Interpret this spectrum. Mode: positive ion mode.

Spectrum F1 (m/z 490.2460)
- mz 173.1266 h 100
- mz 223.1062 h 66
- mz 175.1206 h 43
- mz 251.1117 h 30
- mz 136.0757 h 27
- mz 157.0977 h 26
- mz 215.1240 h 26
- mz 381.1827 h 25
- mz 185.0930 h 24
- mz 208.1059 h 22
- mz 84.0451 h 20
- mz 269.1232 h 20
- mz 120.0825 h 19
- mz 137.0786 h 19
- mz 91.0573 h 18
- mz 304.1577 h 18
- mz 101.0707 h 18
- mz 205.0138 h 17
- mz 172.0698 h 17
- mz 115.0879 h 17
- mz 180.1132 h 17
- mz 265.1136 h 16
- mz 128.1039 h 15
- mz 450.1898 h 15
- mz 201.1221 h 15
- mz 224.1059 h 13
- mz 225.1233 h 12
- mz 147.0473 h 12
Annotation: Low-mass fragments fit 136.0757 C8H10NO+, 101.0707 C4H9N2O+. Possible markers: 136.0757 (tyrosine immonium). No formula scored well. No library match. Retention time: 2.5 min.

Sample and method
Species: Mus musculus
Mass spectrometer: impact
Sample metadata: material: caecum tissue; health: colorectal cancer; method: C18 RP-UHPLC, Bruker Maxis Impact, positive ESI; extract: methanol-water (1:1)
Data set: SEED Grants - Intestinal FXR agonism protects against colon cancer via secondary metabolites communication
Keywords: SEED Grants, Mouse, GNPS, Metabolomics
Repository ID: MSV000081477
